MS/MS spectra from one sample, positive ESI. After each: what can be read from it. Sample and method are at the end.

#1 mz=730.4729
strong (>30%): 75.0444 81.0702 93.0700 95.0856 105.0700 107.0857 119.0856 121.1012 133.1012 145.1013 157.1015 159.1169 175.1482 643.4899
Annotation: Fragments with one fitting formula: 159.1169 C12H15+, 157.1015 C12H13+, 145.1013 C11H13+, 133.1012 C10H13+, 121.1012 C9H13+, 119.0856 C9H11+, 107.0857 C8H11+, 105.0700 C8H9+, 95.0856 C7H11+, 93.0700 C7H9+, 81.0702 C6H9+, 75.0444 C3H7O2+. tR 10.2 min.

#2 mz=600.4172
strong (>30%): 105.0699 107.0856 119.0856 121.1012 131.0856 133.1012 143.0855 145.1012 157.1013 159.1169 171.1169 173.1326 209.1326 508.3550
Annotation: Ranked ion formulas (unconfirmed): C36H59NO4P+, score 0.21. Fragments with one fitting formula: 173.1326 C13H17+, 171.1169 C13H15+, 159.1169 C12H15+, 157.1013 C12H13+, 145.1012 C11H13+, 143.0855 C11H11+, 133.1012 C10H13+, 131.0856 C10H11+, 121.1012 C9H13+, 119.0856 C9H11+, 107.0856 C8H11+, 105.0699 C8H9+. tR 10.3 min.

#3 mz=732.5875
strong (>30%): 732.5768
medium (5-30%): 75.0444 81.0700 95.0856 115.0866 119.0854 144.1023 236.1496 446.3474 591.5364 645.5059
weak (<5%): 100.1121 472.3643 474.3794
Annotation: Fragments with one fitting formula: 144.1023 C7H14NO2+, 119.0854 C9H11+, 115.0866 C5H11N2O+, 100.1121 C6H14N+, 95.0856 C7H11+, 81.0700 C6H9+, 75.0444 C3H7O2+. tR 10.3 min.

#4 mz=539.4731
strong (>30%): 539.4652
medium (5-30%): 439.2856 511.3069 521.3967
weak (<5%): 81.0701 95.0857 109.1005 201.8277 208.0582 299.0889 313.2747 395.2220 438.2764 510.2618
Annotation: Fragments with one fitting formula: 109.1005 C8H13+, 95.0857 C7H11+, 81.0701 C6H9+. tR 10.3 min.

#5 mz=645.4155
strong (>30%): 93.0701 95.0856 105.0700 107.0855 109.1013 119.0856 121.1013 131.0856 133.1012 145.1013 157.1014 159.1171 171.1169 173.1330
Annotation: Ranked ion formulas (unconfirmed): C41H57O6+, score 0.84; C29H61N2O13+, score 0.08. If right, neutral C41H56O6, [M+H]+. Under C41H57O6+: main product ions: 173.1330 C13H17+, 171.1169 C13H15+, 159.1171 C12H15+, 157.1014 C12H13+, 145.1013 C11H13+, 133.1012 C10H13+, 131.0856 C10H11+, 121.1013 C9H13+, 119.0856 C9H11+, 109.1013 C8H13+, 107.0855 C8H11+, 105.0700 C8H9+, 95.0856 C7H11+, 93.0701 C7H9+. tR 10.3 min.

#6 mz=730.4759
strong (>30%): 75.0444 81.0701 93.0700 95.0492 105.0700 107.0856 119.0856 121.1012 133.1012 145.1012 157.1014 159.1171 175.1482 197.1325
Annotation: Ranked ion formulas (unconfirmed): C38H68NO12+, score 0.26. Fragments with one fitting formula: 159.1171 C12H15+, 157.1014 C12H13+, 145.1012 C11H13+, 133.1012 C10H13+, 121.1012 C9H13+, 119.0856 C9H11+, 107.0856 C8H11+, 105.0700 C8H9+, 93.0700 C7H9+, 81.0701 C6H9+, 75.0444 C3H7O2+. tR 10.3 min.

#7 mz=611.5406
strong (>30%): 115.0867 [C5H11N2O+]
medium (5-30%): 116.0707 [C5H10NO2+] 333.2899 [C21H37N2O+] 351.3012 [C21H39N2O2+] 352.2856 [C21H38NO3+] 365.3188 369.3114 [C21H41N2O3+] 611.5460
weak (<5%): 81.0701 83.0859 121.1015 133.0973 337.2842 [C20H37N2O2+] 593.5260
Annotation: Tentatively 5-amino-2-(7-octadecanoyloxytridecanoylamino)pentanoic acid, CCCCCCCCCCCCCCCCCC(=O)OC(CCCCCC)CCCCCC(=O)NC(CCCN)C(=O)O or a related isomer (C36H70N2O5, [M+H]+). Likely class: Carboxylic acids and derivatives. Estimated probability 0.52. tR 10.3 min.

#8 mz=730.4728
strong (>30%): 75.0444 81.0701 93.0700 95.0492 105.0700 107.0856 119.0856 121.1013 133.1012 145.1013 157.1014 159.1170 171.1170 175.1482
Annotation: Ranked ion formulas (unconfirmed): C38H68NO12+, score 0.45. Fragments with one fitting formula: 171.1170 C13H15+, 159.1170 C12H15+, 157.1014 C12H13+, 145.1013 C11H13+, 133.1012 C10H13+, 121.1013 C9H13+, 119.0856 C9H11+, 107.0856 C8H11+, 105.0700 C8H9+, 93.0700 C7H9+, 81.0701 C6H9+, 75.0444 C3H7O2+. tR 10.3 min.

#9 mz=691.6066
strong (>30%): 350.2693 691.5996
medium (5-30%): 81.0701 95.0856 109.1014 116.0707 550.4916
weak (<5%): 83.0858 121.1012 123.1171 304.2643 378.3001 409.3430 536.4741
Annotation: Fragments with one fitting formula: 123.1171 C9H15+, 121.1012 C9H13+, 116.0707 C5H10NO2+, 109.1014 C8H13+, 95.0856 C7H11+, 83.0858 C6H11+, 81.0701 C6H9+. tR 10.4 min.

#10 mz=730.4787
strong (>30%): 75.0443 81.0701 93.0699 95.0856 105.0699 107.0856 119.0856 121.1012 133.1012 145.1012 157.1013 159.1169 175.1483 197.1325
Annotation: Ion formula probably C46H65O7+. What was isolated is the M+1 isotope of that ion. Estimated probability 0.58. tR 10.4 min.

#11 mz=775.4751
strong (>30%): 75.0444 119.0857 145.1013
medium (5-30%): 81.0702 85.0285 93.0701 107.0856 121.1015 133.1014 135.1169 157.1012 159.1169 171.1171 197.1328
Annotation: Fragments with one fitting formula: 171.1171 C13H15+, 159.1169 C12H15+, 157.1012 C12H13+, 145.1013 C11H13+, 135.1169 C10H15+, 133.1014 C10H13+, 121.1015 C9H13+, 119.0857 C9H11+, 107.0856 C8H11+, 93.0701 C7H9+, 85.0285 C4H5O2+, 81.0702 C6H9+, 75.0444 C3H7O2+. tR 10.4 min.

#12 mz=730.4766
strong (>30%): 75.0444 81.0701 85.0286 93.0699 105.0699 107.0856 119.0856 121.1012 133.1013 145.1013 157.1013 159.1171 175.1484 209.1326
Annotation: Ion formula probably C46H65O7+. What was isolated is the M+1 isotope of that ion. Estimated probability 0.57. tR 10.4 min.

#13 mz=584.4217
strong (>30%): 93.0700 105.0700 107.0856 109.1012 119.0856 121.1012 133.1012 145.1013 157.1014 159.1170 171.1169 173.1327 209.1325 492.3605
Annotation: Ranked ion formulas (unconfirmed): C38H54N3O2+, score 0.09. Fragments with one fitting formula: 173.1327 C13H17+, 171.1169 C13H15+, 159.1170 C12H15+, 157.1014 C12H13+, 145.1013 C11H13+, 133.1012 C10H13+, 121.1012 C9H13+, 119.0856 C9H11+, 109.1012 C8H13+, 107.0856 C8H11+, 105.0700 C8H9+, 93.0700 C7H9+. tR 10.4 min.

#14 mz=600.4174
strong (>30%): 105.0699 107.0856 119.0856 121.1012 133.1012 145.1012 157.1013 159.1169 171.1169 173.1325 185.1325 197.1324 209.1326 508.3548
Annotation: Ion formula probably C40H55O4+. What was isolated is the M+1 isotope of that ion. Estimated probability 0.65. tR 10.5 min.

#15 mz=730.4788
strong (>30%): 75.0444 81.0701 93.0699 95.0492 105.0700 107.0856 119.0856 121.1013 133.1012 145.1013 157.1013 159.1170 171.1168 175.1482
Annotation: Fragments with one fitting formula: 171.1168 C13H15+, 159.1170 C12H15+, 157.1013 C12H13+, 145.1013 C11H13+, 133.1012 C10H13+, 121.1013 C9H13+, 119.0856 C9H11+, 107.0856 C8H11+, 105.0700 C8H9+, 93.0699 C7H9+, 81.0701 C6H9+, 75.0444 C3H7O2+. tR 10.5 min.

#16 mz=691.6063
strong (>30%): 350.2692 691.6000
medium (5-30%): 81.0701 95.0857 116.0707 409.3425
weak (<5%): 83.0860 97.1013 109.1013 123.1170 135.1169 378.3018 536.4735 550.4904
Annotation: Fragments with one fitting formula: 135.1169 C10H15+, 123.1170 C9H15+, 116.0707 C5H10NO2+, 109.1013 C8H13+, 97.1013 C7H13+, 95.0857 C7H11+, 83.0860 C6H11+, 81.0701 C6H9+. tR 10.5 min.

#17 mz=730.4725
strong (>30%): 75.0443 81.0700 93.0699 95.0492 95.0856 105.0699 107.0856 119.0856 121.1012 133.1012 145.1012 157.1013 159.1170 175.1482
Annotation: Ranked ion formulas (unconfirmed): C38H68NO12+, score 0.44. Fragments with one fitting formula: 159.1170 C12H15+, 157.1013 C12H13+, 145.1012 C11H13+, 133.1012 C10H13+, 121.1012 C9H13+, 119.0856 C9H11+, 107.0856 C8H11+, 105.0699 C8H9+, 95.0856 C7H11+, 93.0699 C7H9+, 81.0700 C6H9+, 75.0443 C3H7O2+. tR 10.5 min.

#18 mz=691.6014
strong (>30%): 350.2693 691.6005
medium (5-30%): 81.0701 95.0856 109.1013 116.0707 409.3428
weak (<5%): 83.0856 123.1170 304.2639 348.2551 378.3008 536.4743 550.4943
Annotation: Ranked ion formulas (unconfirmed): C42H79N2O5+, score 0.16. Fragments with one fitting formula: 123.1170 C9H15+, 116.0707 C5H10NO2+, 109.1013 C8H13+, 95.0856 C7H11+, 83.0856 C6H11+, 81.0701 C6H9+. tR 10.5 min.

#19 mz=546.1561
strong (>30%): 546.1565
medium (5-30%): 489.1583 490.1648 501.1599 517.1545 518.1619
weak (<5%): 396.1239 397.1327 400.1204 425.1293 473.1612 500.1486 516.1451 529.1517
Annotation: Ranked ion formulas (unconfirmed): C28H29NNaO7S+, score 0.21. Neutral losses: CO to 518.1619. tR 10.5 min.

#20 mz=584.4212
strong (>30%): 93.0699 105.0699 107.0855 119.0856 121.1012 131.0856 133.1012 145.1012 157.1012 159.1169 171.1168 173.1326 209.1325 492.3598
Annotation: Ranked ion formulas (unconfirmed): C38H54N3O2+, score 0.09. Fragments with one fitting formula: 173.1326 C13H17+, 171.1168 C13H15+, 159.1169 C12H15+, 157.1012 C12H13+, 145.1012 C11H13+, 133.1012 C10H13+, 131.0856 C10H11+, 121.1012 C9H13+, 119.0856 C9H11+, 107.0855 C8H11+, 105.0699 C8H9+, 93.0699 C7H9+. tR 10.5 min.

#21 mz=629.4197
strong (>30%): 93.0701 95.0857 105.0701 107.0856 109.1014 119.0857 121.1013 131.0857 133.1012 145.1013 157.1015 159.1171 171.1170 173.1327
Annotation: Ranked ion formulas (unconfirmed): C41H57O5+, score 0.72. If right, neutral C41H56O5, [M+H]+. Under C41H57O5+: main product ions: 173.1327 C13H17+, 171.1170 C13H15+, 159.1171 C12H15+, 157.1015 C12H13+, 145.1013 C11H13+, 133.1012 C10H13+, 131.0857 C10H11+, 121.1013 C9H13+, 119.0857 C9H11+, 109.1014 C8H13+, 107.0856 C8H11+, 105.0701 C8H9+, 95.0857 C7H11+, 93.0701 C7H9+. tR 10.6 min.

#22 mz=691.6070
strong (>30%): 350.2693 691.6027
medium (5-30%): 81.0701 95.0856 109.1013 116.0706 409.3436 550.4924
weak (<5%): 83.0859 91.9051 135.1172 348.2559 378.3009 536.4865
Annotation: Fragments with one fitting formula: 135.1172 C10H15+, 116.0706 C5H10NO2+, 109.1013 C8H13+, 95.0856 C7H11+, 83.0859 C6H11+, 81.0701 C6H9+. tR 10.6 min.

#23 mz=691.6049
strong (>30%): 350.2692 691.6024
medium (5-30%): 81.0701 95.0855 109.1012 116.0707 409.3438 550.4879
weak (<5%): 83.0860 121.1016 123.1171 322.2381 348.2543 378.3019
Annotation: Fragments with one fitting formula: 123.1171 C9H15+, 121.1016 C9H13+, 116.0707 C5H10NO2+, 109.1012 C8H13+, 95.0855 C7H11+, 83.0860 C6H11+, 81.0701 C6H9+. tR 10.6 min.

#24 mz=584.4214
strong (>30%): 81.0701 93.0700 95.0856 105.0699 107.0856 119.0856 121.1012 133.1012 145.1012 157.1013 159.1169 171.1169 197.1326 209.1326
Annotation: Ranked ion formulas (unconfirmed): C38H54N3O2+, score 0.09. Fragments with one fitting formula: 171.1169 C13H15+, 159.1169 C12H15+, 157.1013 C12H13+, 145.1012 C11H13+, 133.1012 C10H13+, 121.1012 C9H13+, 119.0856 C9H11+, 107.0856 C8H11+, 105.0699 C8H9+, 95.0856 C7H11+, 93.0700 C7H9+, 81.0701 C6H9+. tR 10.6 min.

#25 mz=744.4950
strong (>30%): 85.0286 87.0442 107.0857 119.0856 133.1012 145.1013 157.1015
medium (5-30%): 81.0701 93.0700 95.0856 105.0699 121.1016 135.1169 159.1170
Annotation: Fragments with one fitting formula: 159.1170 C12H15+, 157.1015 C12H13+, 145.1013 C11H13+, 135.1169 C10H15+, 133.1012 C10H13+, 121.1016 C9H13+, 119.0856 C9H11+, 107.0857 C8H11+, 105.0699 C8H9+, 95.0856 C7H11+, 93.0700 C7H9+, 87.0442 C4H7O2+, 85.0286 C4H5O2+, 81.0701 C6H9+. tR 10.7 min.

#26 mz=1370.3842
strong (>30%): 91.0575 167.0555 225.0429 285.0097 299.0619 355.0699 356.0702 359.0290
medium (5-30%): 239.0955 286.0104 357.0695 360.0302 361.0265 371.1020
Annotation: Likely siloxane background ion. Estimated probability 0.95. tR 10.7 min.

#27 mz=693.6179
strong (>30%): 352.2848 [C21H38NO3+] 693.6145 [C42H81N2O5+ (precursor)]
medium (5-30%): 116.0707 [C5H10NO2+] 411.3588 [C24H47N2O3+]
weak (<5%): 81.0701 [C6H9+] 83.0857 [C6H11+] 95.0858 [C7H11+] 97.1013 [C7H13+] 115.0870 [C5H11N2O+] 121.1014 [C9H13+] 237.2219 [C16H29O+] 306.2783 [C20H36NO+] 308.2956 350.2701 [C21H36NO3+]
Annotation: Likely formula C42H80N2O5 ([M+H]+, ion C42H81N2O5+). Likely class: Carboxylic acids and derivatives. This scan alone may not settle the call. Estimated probability 0.82. tR 10.7 min.
Structure candidates for C42H80N2O5 [M+H]+, most likely first: CCCCCCCCC=CCCCCCCCC(=O)OC(CCCCCCCCCC)CCCCCCCC(=O)NC(CCCN)C(=O)O (0.12); CCCCCCCCC=CCCCCCCCC(=O)OC(CCCCCCCCCCCCCCCC)CC(=O)NC(CCCN)C(=O)O (in silico) (0.05); CCCCCCCCCCCCCCCC(CC(=O)NC(CCCN)C(=O)O)OC(=O)CCCCCCCCCC1CC1CCCCCC (0.04); none of these (0.79)

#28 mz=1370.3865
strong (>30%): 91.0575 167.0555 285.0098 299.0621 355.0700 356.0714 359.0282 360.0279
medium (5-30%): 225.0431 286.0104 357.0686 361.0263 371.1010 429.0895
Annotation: Likely siloxane background ion. Estimated probability 0.95. tR 10.7 min.

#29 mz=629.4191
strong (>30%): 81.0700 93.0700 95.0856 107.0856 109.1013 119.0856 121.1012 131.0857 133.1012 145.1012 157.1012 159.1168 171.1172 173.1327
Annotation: Ranked ion formulas (unconfirmed): C41H57O5+, score 0.62. If right, neutral C41H56O5, [M+H]+. Under C41H57O5+: fragment formulas: 173.1327 C13H17+, 171.1172 C13H15+, 159.1168 C12H15+, 157.1012 C12H13+, 145.1012 C11H13+, 133.1012 C10H13+, 131.0857 C10H11+, 121.1012 C9H13+, 119.0856 C9H11+, 109.1013 C8H13+, 107.0856 C8H11+, 95.0856 C7H11+, 93.0700 C7H9+, 81.0700 C6H9+. tR 10.7 min.

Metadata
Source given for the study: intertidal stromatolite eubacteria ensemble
Mass spectrometer: Q Exactive
Study design: Stromatolite samples from an intertidal pool were profiled by LC-MS/MS for natural products. Four subsamples (flags) were extracted, and one bulk extract was separated into C18 flash chromatography fractions.
Preparation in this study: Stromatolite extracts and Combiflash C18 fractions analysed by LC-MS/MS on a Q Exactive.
Flag: 3
Setting: intertidal pool
Material: stromatolite
Title: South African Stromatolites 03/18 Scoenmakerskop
